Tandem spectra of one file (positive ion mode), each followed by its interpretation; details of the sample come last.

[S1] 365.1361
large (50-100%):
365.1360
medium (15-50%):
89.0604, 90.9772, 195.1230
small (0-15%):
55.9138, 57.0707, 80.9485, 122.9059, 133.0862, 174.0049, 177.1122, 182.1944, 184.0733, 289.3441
Best ion formula, uncertain: C20H22NaO5+. Another ion of the same compound would help confirm this. It comes off at 5.7 min.

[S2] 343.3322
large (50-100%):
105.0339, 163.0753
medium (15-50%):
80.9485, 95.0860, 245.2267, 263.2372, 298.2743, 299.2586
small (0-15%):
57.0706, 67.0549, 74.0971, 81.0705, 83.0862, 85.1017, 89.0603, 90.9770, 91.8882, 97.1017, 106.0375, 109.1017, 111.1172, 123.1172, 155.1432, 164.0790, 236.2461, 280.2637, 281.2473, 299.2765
Best ion formula, uncertain: C20H43N2O2+. The call may need more than this one scan. It comes off at 5.7 min.

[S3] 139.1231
large (50-100%):
139.1231 [C8H15N2+ precursor]
medium (15-50%):
74.0971 [C4H12N+ loss of C4H3N]
small (0-15%):
56.9431, 56.9656, 57.9357, 70.0659 [C4H8N+ loss of C4H7N], 70.9426, 72.0815 [C4H10N+ loss of C4H5N], 72.9379, 81.0342, 81.0705, 85.0290, 90.9483, 91.8884, 96.0813 [C6H10N+ loss of C2H5N], 97.0765 [C5H9N2+ loss of C3H6], 97.9918, 98.0969 [C6H12N+ loss of C2H3N], 98.9618, 111.0920 [C6H11N2+ loss of C2H4], 111.9687, 112.9671, 113.9640, 114.0892, 116.9722, 121.0399, 124.1124, 131.9744
Best ion formula, uncertain: C8H15N2+. The call may need more than this one scan. It comes off at 5.7 min.

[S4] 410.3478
large (50-100%):
89.0603, 133.0860
medium (15-50%):
57.0707 [C4H9+], 71.0862 [C5H11+], 85.1017 [C6H13+], 239.1491 [C10H23O6+ loss of C11H25N], 393.3218 [C21H45O6+ loss of NH3]
small (0-15%):
69.0706 [C5H9+], 73.0654 [C4H9O+], 80.9485, 90.9771, 91.8870, 110.0300, 113.9199, 114.1045, 132.0464, 132.9642, 149.0241, 151.0963 [C6H15O4+], 166.0346, 177.1120, 188.9365, 288.0086, 330.7754, 371.1630, 394.1664
[M+NH4]+ of C21H44O6; a weak lead is 2-[2-[2-[2-(2-undecoxyethoxy)ethoxy]ethoxy]ethoxy]ethanol, CCCCCCCCCCCOCCOCCOCCOCCOCCO or something close to it. Class: Organooxygen compounds. It comes off at 5.7 min.
Candidates for C21H44O6 [M+NH4]+, with the chance of each: 2-[2-[2-[2-(2-undecoxyethoxy)ethoxy]ethoxy]ethoxy]ethanol, CCCCCCCCCCCOCCOCCOCCOCCOCCO (56%); CC(C)CCCCCCCCOCCOCCOCCOCCOCCO (6%); CCCCCCCC(C)CCOCCOCCOCCOCCOCCO (5%); CCC(C)CCCCCCCOCCOCCOCCOCCOCCO (5%); other (28%)

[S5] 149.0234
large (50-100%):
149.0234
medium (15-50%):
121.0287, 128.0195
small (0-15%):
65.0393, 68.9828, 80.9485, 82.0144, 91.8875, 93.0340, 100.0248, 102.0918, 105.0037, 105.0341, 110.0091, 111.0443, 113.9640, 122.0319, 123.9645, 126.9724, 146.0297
The ion is C8H5O3+. Possibly formed in the source. It comes off at 5.7 min.

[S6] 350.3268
large (50-100%):
74.0971
small (0-15%):
57.0707 [C4H9+], 57.9755, 71.0862 [C5H11+], 71.8878, 80.9484, 84.0795, 89.0603, 90.9772, 92.8977, 107.0707, 153.9590, 162.9950, 177.0817, 196.8346, 344.4220
Best ion formula, uncertain: C19H44NO4+. Class: Organooxygen compounds. A better scan would help confirm this. It comes off at 5.7 min.

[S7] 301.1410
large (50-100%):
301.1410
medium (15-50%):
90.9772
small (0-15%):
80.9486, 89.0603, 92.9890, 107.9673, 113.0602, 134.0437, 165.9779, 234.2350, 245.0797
Best ion formula, uncertain: C16H22NaO4+. It comes off at 5.8 min.

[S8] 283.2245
large (50-100%):
283.2244 [C15H32NaO3+ precursor]
medium (15-50%):
69.0706 [C5H9+], 80.9484
small (0-15%):
54.9925, 55.0551 [C4H7+], 57.0707 [C4H9+], 63.0314, 71.0863 [C5H11+], 81.0705 [C6H9+], 83.0861 [C6H11+], 90.9771, 95.0862 [C7H11+ loss of C8H21NaO3], 97.1017 [C7H13+ loss of C8H19NaO3], 111.1173 [C8H15+ loss of C7H17NaO3], 129.8702
Best ion formula, uncertain: C15H32NaO3+. Another ion of the same compound would help confirm this. It comes off at 5.8 min.

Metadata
Acquired on: Q Exactive
Study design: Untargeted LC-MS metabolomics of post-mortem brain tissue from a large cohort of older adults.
Run type: blank
Title: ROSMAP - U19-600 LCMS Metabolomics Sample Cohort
